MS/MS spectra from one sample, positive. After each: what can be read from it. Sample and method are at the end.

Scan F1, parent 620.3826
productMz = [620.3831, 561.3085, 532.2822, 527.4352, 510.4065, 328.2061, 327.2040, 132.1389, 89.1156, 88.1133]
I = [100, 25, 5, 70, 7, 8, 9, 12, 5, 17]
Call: Mass differences fit C3H9N to 561.3085. Fragments with one fitting formula: 132.1389 C7H18NO+, 88.1133 C5H14N+. Elutes at 2.0 min.

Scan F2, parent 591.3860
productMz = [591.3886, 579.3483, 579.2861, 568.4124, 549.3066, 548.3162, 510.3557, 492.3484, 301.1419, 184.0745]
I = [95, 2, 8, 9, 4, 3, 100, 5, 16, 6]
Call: Ion formula probably C29H60KO9+. This ion alone may not settle the call. Elutes at 1.9 min.

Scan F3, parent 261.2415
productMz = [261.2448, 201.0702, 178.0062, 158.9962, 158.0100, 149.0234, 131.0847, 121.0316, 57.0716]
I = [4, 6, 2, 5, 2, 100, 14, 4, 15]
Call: Ion formula probably C15H33O3+. This ion alone may not settle the call. Some main peaks are unassigned, so the spectrum may be mixed. Elutes at 1.6 min.

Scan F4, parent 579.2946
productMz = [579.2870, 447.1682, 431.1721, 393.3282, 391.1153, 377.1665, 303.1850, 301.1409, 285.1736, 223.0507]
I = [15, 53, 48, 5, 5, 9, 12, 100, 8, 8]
label = ["C32H44NaO8+ precursor", "", "C23H27O8+", "", "C21H20NaO6+", "", "", "C16H22NaO4+", "", ""]
Call: Ion formula probably C32H44NaO8+. This scan alone may not settle the call. Elutes at 1.5 min.

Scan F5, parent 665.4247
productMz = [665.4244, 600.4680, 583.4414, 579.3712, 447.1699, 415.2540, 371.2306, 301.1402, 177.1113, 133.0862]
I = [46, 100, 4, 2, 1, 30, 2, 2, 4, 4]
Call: Ion formula C32H66KO11+; adduct and structure open. This ion alone may not settle the call. Some main peaks are unassigned, so the spectrum may be mixed. Elutes at 1.5 min.

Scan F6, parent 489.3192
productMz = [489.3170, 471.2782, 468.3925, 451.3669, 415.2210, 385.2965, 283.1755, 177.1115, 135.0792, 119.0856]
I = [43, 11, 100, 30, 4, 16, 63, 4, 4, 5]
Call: Ion formula C24H50KO7+; adduct and structure open. This ion alone may not settle the call. Some main peaks are unassigned, so the spectrum may be mixed. Elutes at 1.8 min.

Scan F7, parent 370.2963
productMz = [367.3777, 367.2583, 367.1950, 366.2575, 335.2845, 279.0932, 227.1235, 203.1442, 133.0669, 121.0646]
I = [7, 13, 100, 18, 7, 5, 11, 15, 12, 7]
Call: Ion formula probably C21H40NO4+. The call may need more than this one scan. Some main peaks are unassigned, so the spectrum may be mixed. Elutes at 1.7 min.

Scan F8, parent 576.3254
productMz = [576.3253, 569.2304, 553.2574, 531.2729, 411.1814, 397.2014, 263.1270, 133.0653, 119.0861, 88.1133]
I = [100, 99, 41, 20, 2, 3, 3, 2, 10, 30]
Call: Fragments with one fitting formula: 119.0861 C9H11+, 88.1133 C5H14N+. Elutes at 2.1 min.

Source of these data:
Species: Mus musculus
Sample metadata: genotype: wild type; material: retinal tissue; time: 1 year old
Project: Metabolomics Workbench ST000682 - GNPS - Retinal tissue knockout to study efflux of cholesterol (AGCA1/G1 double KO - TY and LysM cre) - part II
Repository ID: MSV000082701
